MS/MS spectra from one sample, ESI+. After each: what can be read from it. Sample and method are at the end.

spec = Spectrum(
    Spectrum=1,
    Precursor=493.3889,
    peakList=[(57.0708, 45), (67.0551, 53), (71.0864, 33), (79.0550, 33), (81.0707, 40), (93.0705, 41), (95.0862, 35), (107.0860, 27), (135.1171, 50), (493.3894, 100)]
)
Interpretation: Best ion formula, uncertain: C30H53O5+. Collision energy 27.5.
Peak assignments: 57.0708: C4H9+; 67.0551: C5H7+; 71.0864: C5H11+; 79.0550: C6H7+; 81.0707: C6H9+; 93.0705: C7H9+; 95.0862: C7H11+; 107.0860: C8H11+; 135.1171: C10H15+; 493.3894: precursor

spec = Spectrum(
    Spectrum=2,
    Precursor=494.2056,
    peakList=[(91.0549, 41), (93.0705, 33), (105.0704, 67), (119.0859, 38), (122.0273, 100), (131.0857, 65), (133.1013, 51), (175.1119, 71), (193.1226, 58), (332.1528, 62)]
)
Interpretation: Neutral losses: C6H10O5 to 332.1528. Small ions: 133.1013 C10H13+, 131.0857 C10H11+, 119.0859 C9H11+, 105.0704 C8H9+, 93.0705 C7H9+, 91.0549 C7H7+. Often a marker: 91.0549 (benzyl or tropylium); isomers are possible. Candidate ion formulas, none certain: C21H36NO10S+ (93% of fragment height). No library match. Collision energy 27.5.

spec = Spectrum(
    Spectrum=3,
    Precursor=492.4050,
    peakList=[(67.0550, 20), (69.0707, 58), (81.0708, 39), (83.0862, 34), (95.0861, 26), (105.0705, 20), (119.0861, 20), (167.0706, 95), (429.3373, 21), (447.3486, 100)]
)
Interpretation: Likely formula C30H50O4 ([M+NH4]+, ion C30H54NO4+). Likely class: Prenol lipids. Collision energy 27.5.
Peak assignments: 67.0550: C5H7+; 69.0707: C5H9+; 81.0708: C6H9+; 83.0862: C6H11+; 95.0861: C7H11+; 105.0705: C8H9+; 119.0861: C9H11+; 167.0706: C9H11O3+; 429.3373: C28H45O3+ (C2H9NO lost); 447.3486: C28H47O4+ (C2H7N lost)

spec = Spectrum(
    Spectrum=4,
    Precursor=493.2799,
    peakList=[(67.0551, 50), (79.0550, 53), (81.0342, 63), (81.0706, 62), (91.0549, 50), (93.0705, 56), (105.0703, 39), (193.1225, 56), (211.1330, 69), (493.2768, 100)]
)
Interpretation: Candidate ion formulas, none certain: C27H41O8+ (80% of fragment height). If C27H41O8+: main product ions: 211.1330 C12H19O3+, 193.1225 C12H17O2+, 105.0703 C8H9+, 93.0705 C7H9+, 91.0549 C7H7+, 81.0706 C6H9+, 81.0342 C5H5O+, 79.0550 C6H7+, 67.0551 C5H7+. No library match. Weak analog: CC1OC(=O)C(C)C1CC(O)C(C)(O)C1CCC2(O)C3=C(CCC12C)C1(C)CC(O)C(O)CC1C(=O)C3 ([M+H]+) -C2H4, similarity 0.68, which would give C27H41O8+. Collision energy 27.5.

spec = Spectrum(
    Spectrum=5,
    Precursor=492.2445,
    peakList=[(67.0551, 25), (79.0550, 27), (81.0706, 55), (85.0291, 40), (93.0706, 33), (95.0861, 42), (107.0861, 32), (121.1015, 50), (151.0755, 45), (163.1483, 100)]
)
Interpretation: Best ion formula, uncertain: C22H38NO11+. Collision energy 27.5.
Peak assignments: 67.0551: C5H7+; 79.0550: C6H7+; 81.0706: C6H9+; 85.0291: C4H5O2+; 93.0706: C7H9+; 95.0861: C7H11+; 107.0861: C8H11+; 121.1015: C9H13+; 151.0755: C9H11O2+; 163.1483: C12H19+

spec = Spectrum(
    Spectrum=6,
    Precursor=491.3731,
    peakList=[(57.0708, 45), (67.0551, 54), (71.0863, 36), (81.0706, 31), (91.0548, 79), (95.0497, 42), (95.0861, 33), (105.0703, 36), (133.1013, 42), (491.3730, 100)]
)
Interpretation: Best ion formula, uncertain: C30H51O5+. Collision energy 27.5.
Peak assignments: 57.0708: C4H9+; 67.0551: C5H7+; 71.0863: C5H11+; 81.0706: C6H9+; 91.0548: C7H7+; 95.0497: C6H7O+; 95.0861: C7H11+; 105.0703: C8H9+; 133.1013: C10H13+; 491.3730: precursor

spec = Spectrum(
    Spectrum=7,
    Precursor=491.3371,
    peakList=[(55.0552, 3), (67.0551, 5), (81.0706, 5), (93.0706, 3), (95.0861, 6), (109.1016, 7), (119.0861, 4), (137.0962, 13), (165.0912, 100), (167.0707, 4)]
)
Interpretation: Best ion formula, uncertain: C29H47O6+. Likely class: Prenol lipids. Collision energy 27.5.
Peak assignments: 67.0551: C5H7+; 81.0706: C6H9+; 95.0861: C7H11+; 109.1016: C8H13+; 119.0861: C9H11+; 137.0962: C9H13O+; 165.0912: C10H13O2+; 167.0707: C9H11O3+

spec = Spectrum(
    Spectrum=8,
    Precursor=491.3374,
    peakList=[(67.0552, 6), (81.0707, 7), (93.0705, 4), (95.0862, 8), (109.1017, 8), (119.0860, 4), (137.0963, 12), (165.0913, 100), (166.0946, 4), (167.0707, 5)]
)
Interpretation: Best ion formula, uncertain: C29H47O6+. Likely class: Prenol lipids. Collision energy 27.5.
Peak assignments: 67.0552: C5H7+; 81.0707: C6H9+; 95.0862: C7H11+; 109.1017: C8H13+; 119.0860: C9H11+; 137.0963: C9H13O+; 165.0913: C10H13O2+; 167.0707: C9H11O3+

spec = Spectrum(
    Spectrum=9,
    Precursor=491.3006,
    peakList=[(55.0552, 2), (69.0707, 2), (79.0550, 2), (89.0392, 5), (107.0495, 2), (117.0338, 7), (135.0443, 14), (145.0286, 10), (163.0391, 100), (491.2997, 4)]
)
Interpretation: Best ion formula, uncertain: C28H43O7+. Collision energy 27.5.
Peak assignments: 89.0392: C7H5+; 117.0338: C8H5O+; 135.0443: C8H7O2+; 145.0286: C9H5O2+; 163.0391: C9H7O3+; 491.2997: precursor

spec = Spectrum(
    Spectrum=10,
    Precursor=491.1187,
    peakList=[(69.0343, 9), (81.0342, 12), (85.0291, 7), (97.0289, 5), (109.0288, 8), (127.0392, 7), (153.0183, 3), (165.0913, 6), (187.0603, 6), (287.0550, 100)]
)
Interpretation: [M+H]+ of C23H22O12; probably kaempferol-O-acetylhexoside, CC(=O)OCC1OC(Oc2c(-c3ccc(O)cc3)oc3cc(O)cc(O)c3c2=O)C(O)C(O)C1O or a near isomer. Likely class: Flavonoids. Collision energy 27.5.
Ranked candidates for C23H22O12 [M+H]+: kaempferol-O-acetylhexoside, CC(=O)OCC1OC(Oc2c(-c3ccc(O)cc3)oc3cc(O)cc(O)c3c2=O)C(O)C(O)C1O, p=0.20; none of these, p=0.80
Peak assignments: 69.0343: C4H5O+; 81.0342: C5H5O+; 85.0291: C4H5O2+; 97.0289: C5H5O2+; 109.0288: C6H5O2+; 127.0392: C6H7O3+; 165.0913: C10H13O2+; 187.0603: C8H11O5+; 287.0550: C15H11O6+

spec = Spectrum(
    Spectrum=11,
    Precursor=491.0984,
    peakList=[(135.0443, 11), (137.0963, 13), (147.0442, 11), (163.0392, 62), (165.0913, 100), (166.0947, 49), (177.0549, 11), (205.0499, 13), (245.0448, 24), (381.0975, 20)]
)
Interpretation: Likely formula C26H18O10 ([M+H]+, ion C26H19O10+). Collision energy 27.5.

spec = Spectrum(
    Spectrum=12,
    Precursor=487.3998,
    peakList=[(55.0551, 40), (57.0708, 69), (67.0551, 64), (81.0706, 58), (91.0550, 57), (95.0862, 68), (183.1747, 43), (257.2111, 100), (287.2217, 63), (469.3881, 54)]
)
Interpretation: Best ion formula, uncertain: C28H55O6+. Likely class: Fatty Acyls. Collision energy 27.5.
Peak assignments: 55.0551: C4H7+; 57.0708: C4H9+; 67.0551: C5H7+; 81.0706: C6H9+; 91.0550: C7H7+; 95.0862: C7H11+; 183.1747: C12H23O+; 257.2111: C15H29O3+; 287.2217: C16H31O4+

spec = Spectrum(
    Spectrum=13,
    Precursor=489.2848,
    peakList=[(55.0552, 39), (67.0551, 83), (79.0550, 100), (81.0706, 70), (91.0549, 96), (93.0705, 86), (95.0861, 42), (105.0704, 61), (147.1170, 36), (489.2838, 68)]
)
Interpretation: Best ion formula, uncertain: C28H41O7+. Collision energy 27.5.
Peak assignments: 55.0552: C4H7+; 67.0551: C5H7+; 79.0550: C6H7+; 81.0706: C6H9+; 91.0549: C7H7+; 93.0705: C7H9+; 95.0861: C7H11+; 105.0704: C8H9+; 147.1170: C11H15+; 489.2838: precursor

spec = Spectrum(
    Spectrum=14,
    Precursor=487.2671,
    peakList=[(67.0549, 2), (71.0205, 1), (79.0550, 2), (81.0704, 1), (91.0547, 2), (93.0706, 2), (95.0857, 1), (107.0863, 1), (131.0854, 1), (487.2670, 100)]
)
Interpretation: Best ion formula, uncertain: C26H40NaO7+. Collision energy 27.5.
Peak assignments: 67.0549: C5H7+; 79.0550: C6H7+; 81.0704: C6H9+; 91.0547: C7H7+; 93.0706: C7H9+; 95.0857: C7H11+; 107.0863: C8H11+; 131.0854: C10H11+; 487.2670: precursor

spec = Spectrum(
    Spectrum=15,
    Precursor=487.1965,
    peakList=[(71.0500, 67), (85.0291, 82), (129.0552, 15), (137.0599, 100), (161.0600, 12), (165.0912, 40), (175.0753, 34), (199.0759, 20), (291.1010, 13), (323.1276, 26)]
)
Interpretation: Small ions: 129.0552 C6H9O3+, 85.0291 C4H5O2+. Formula: undetermined. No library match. Collision energy 27.5.

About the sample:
Study organism: Nephrolepis auriculata
Instrument: Q Exactive
Data set: Reference metabolome of Nephrolepis auriculata, several tissues, redundant spectra removed
